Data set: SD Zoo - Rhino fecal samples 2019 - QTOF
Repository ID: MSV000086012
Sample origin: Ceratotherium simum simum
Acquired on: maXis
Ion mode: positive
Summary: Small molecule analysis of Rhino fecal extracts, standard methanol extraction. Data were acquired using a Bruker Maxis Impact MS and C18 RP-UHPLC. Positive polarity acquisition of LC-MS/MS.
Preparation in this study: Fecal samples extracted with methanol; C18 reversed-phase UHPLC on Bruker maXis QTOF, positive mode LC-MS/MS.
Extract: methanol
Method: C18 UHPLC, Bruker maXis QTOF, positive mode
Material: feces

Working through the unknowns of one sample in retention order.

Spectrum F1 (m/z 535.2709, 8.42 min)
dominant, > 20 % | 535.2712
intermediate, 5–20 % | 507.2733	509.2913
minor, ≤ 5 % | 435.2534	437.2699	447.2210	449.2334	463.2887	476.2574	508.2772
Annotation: Likely siloxane background ion. A better scan would help confirm this. Estimated probability 0.92.

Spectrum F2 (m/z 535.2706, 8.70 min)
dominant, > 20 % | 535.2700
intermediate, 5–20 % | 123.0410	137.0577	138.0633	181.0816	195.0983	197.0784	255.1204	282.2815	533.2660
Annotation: No confident formula. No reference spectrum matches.

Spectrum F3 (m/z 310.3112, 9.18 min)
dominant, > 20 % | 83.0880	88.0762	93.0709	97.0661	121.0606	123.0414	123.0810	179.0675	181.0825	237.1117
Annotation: Ion formula probably C20H40NO+. A better scan would help confirm this. Some main peaks are unassigned, so the spectrum may be mixed.

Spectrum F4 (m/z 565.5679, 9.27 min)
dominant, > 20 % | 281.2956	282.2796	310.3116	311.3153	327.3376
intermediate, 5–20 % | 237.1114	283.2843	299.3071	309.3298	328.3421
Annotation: Likely formula C36H72N2O2 ([M+H]+, ion C36H73N2O2+). A better scan would help confirm this. Estimated probability 0.72.
Chance of each structure for C36H72N2O2 [M+H]+: N-[2-(hexadecanoylamino)ethyl]octadecanamide, CCCCCCCCCCCCCCCCCC(=O)NCCNC(=O)CCCCCCCCCCCCCCC (0.16) | N-[4-(hexadecanoylamino)butyl]hexadecanamide, CCCCCCCCCCCCCCCC(=O)NCCCCNC(=O)CCCCCCCCCCCCCCC (0.07) | none of these (0.77)
Annotated peaks: 327.3376 C20H43N2O+ | 310.3116 C20H40NO+ | 299.3071 C18H39N2O+ | 282.2796 C18H36NO+ | 281.2956 C18H37N2+

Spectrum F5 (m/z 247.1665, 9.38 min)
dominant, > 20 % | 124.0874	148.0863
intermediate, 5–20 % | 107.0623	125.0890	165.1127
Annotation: Ion formula probably C12H19N6+. Estimated probability 0.74.
Annotated peaks: 165.1127 C8H13N4+ | 148.0863 C8H10N3+ | 124.0874 C6H10N3+

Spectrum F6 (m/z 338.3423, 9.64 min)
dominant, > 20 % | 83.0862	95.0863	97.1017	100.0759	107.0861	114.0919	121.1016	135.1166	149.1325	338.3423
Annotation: Likely formula C22H43NO ([M+H]+, ion C22H44NO+). Class: Fatty Acyls. Estimated probability 0.96.
Annotated peaks: 338.3423 C22H44NO+ precursor | 149.1325 C11H17+ | 135.1166 C10H15+ | 121.1016 C9H13+ | 114.0919 C6H12NO+ | 107.0861 C8H11+ | 100.0759 C5H10NO+ | 97.1017 C7H13+ | 95.0863 C7H11+ | 83.0862 C6H11+

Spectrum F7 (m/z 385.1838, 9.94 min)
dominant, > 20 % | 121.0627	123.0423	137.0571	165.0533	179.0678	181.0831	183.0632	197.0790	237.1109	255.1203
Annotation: Ion formula probably C17H30NaO8+. Estimated probability 0.60.

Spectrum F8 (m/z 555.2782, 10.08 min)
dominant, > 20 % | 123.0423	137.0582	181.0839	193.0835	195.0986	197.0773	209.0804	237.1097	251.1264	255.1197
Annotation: Ranked ion formulas (unconfirmed): C26H44NaO11+ (score 0.13, explains 96%). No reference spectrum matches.

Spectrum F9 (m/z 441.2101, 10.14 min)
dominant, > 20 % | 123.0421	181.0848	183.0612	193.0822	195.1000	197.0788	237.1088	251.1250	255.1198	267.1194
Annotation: No confident formula. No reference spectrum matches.

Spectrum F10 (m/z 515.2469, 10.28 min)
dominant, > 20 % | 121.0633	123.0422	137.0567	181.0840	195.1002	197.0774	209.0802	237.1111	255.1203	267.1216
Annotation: Ion formula probably C23H40NaO11+. A better scan would help confirm this. Estimated probability 0.74.

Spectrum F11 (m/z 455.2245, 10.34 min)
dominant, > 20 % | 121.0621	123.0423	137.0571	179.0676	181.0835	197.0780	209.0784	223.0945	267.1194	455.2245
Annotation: Likely formula C21H36O9 ([M+Na]+, ion C21H36NaO9+). A better scan would help confirm this. Estimated probability 0.77.

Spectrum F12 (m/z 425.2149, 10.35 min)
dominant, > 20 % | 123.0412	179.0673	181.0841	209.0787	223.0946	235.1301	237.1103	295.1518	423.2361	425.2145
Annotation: Likely formula C20H34O8 ([M+Na]+, ion C20H34NaO8+). Estimated probability 0.89.

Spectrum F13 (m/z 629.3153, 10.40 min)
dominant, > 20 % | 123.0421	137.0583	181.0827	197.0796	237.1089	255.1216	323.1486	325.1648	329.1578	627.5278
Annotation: Ranked ion formulas (unconfirmed): C29H50NaO13+ (score 0.11, explains 91%). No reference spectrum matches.

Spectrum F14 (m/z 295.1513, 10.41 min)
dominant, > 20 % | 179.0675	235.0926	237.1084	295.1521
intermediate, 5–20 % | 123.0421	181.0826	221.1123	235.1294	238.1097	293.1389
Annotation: Ion formula probably C14H24NaO5+. Estimated probability 0.80.
Chance of each structure for C14H24O5 [M+Na]+: 1,2-bis[(4S)-2,2-dimethyl-1,3-dioxolan-4-yl]but-3-en-2-ol, C=CC(O)(CC1COC(C)(C)O1)C1COC(C)(C)O1 (0.16) | none of these (0.84)
Annotated peaks: 235.0926 C11H16NaO4+

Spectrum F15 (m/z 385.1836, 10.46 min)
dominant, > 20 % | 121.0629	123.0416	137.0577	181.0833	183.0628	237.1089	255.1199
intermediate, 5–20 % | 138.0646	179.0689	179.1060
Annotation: Ion formula probably C17H30NaO8+. Estimated probability 0.60.
Annotated peaks: 179.1060 C11H15O2+
